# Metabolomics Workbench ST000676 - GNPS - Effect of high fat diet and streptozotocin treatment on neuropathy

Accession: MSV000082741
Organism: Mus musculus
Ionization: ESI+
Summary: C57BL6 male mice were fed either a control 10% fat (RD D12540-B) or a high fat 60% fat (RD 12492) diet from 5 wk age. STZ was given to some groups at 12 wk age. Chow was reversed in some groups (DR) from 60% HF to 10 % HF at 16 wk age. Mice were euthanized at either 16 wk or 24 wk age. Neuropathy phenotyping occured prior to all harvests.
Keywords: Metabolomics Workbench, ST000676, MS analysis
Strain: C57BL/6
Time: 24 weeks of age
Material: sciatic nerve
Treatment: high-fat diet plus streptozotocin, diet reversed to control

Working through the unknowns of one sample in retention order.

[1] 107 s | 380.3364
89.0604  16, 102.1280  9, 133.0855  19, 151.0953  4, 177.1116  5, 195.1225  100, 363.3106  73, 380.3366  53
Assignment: [M+NH4]+ of C20H42O5; probably 3,6,9,12-Tetraoxatetracosan-1-ol, CCCCCCCCCCCCOCCOCCOCCOCCO or a near isomer.
Possible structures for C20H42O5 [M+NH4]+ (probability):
3,6,9,12-Tetraoxatetracosan-1-ol, CCCCCCCCCCCCOCCOCCOCCOCCO, p=79%
2-[2-[2-[2-(3-methylundecoxy)ethoxy]ethoxy]ethoxy]ethanol, CCCCCCCCC(C)CCOCCOCCOCCOCCO, p=4%
other, p=17%
Fragment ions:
m/z 195.1225 C8H19O5+
m/z 363.3106 C20H43O5+
m/z 380.3366 C20H46NO5+ (precursor)

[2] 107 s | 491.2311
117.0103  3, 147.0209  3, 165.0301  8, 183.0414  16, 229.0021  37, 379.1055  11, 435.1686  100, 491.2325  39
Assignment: Best ion formula, uncertain: C23H41O7P2+.
Fragment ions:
m/z 165.0301 C5H10O4P+
m/z 229.0021 C5H11O6P2+
m/z 379.1055 C15H25O7P2+
m/z 435.1686 C19H33O7P2+
m/z 491.2325 C23H41O7P2+ (precursor)

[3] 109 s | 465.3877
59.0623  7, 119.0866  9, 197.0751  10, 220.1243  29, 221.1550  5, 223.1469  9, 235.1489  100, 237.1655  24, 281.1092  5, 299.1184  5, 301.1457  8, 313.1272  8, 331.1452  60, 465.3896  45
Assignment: Best ion formula, uncertain: C24H53N2O6+. This ion alone may not settle the call.

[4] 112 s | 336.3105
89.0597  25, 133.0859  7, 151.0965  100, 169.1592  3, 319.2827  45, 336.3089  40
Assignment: [M+NH4]+ of C18H38O4; probably Triethylene Glycol Monododecyl Ether, CCCCCCCCCCCCOCCOCCOCCO or a near isomer. Class: Organooxygen compounds.
Possible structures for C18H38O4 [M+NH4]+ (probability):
Triethylene Glycol Monododecyl Ether, CCCCCCCCCCCCOCCOCCOCCO, p=80%
2-[2-[2-(10-methylundecoxy)ethoxy]ethoxy]ethanol, CC(C)CCCCCCCCCOCCOCCOCCO, p=3%
other, p=17%
Fragment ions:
m/z 151.0965 C6H15O4+
m/z 319.2827 C18H39O4+
m/z 336.3089 C18H42NO4+ (precursor)

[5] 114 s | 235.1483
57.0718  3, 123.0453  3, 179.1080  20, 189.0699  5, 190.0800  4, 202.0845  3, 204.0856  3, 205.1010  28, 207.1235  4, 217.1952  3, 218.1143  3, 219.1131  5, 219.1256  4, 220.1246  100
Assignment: Best ion formula, uncertain: C18H19+. Possibly formed in the source.
Fragment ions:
m/z 205.1010 C16H13+
m/z 220.1246 C17H16+•

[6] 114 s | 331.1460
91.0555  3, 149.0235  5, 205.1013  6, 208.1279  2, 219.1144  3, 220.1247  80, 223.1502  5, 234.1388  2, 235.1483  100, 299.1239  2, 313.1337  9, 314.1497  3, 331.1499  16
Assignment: Formula candidates: C18H20FN2O3+ 0.49.

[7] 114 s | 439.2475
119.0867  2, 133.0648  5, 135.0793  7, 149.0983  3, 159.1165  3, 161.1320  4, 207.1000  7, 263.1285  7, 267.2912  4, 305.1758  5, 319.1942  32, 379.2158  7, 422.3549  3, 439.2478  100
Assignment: Low-mass fragments fit 161.1320 C12H17+, 159.1165 C12H15+, 119.0867 C9H11+.

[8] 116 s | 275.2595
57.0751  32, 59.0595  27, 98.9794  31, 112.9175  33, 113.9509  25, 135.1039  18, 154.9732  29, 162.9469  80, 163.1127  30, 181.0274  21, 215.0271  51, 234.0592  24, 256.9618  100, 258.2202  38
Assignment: Low-mass fragments fit 59.0595 C2H7N2+.

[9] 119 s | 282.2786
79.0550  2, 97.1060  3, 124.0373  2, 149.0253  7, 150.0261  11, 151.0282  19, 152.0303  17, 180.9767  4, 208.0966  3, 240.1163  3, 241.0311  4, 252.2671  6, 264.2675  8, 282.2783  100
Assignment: Best ion formula, uncertain: C18H36NO+.

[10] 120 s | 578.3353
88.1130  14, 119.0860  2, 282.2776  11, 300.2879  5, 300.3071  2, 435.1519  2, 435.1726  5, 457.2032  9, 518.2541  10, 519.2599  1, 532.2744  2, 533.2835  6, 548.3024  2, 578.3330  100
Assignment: Low-mass fragments fit 119.0860 C9H11+, 88.1130 C5H14N+.

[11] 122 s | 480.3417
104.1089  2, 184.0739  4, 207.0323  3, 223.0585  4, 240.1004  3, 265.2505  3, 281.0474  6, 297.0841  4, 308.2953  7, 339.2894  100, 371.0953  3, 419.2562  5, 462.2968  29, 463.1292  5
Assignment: Best ion formula, uncertain: C24H51NO6P+.
Fragment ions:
m/z 308.2953 C20H38NO+
m/z 339.2894 C21H39O3+

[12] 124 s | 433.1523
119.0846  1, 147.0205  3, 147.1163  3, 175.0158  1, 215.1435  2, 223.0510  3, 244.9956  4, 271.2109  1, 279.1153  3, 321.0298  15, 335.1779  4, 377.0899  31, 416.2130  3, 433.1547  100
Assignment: Precursor loses C4H8 to 377.0899, H3PO4 to 335.1779. Low-mass fragments fit 147.1163 C11H15+.

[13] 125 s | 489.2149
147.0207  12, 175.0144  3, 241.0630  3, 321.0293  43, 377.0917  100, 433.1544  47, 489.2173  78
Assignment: Best ion formula, uncertain: C23H39O7P2+. This ion alone may not settle the call.
Fragment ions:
m/z 147.0207 C5H8O3P+
m/z 321.0293 C11H15O7P2+
m/z 377.0917 C15H23O7P2+
m/z 433.1544 C19H31O7P2+
m/z 489.2173 C23H39O7P2+ (precursor)

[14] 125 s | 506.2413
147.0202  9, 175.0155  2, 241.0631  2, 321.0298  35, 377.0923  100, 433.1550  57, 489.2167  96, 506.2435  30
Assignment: C23H42NO7P2+; most likely C23H38O7P2 as [M+NH4]+. No structure assigned.
Possible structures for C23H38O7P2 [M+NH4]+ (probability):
CC(C)(C)c1cc(C(C)(C)C)c(OP2OCC3(CO2)COP(=O)(O)OC3)c(C(C)(C)C)c1 (in silico), p=18%
other, p=82%
Fragment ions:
m/z 147.0202 C5H8O3P+
m/z 321.0298 C11H15O7P2+
m/z 377.0923 C15H23O7P2+
m/z 433.1550 C19H31O7P2+
m/z 489.2167 C23H39O7P2+
m/z 506.2435 C23H42NO7P2+ (precursor)

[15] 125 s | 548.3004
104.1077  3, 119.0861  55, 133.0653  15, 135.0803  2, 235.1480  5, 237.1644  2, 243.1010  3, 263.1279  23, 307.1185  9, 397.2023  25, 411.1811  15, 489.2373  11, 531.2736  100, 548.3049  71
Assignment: C33H42NO6+; most likely C33H38O6 as [M+NH4]+. No structure assigned.
Fragment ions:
m/z 119.0861 C9H11+
m/z 133.0653 C9H9O+
m/z 235.1480 C18H19+
m/z 263.1279 C15H19O4+
m/z 307.1185 C16H19O6+
m/z 397.2023 C24H29O5+
m/z 411.1811 C24H27O6+
m/z 531.2736 C33H39O6+
m/z 548.3049 C33H42NO6+ (precursor)
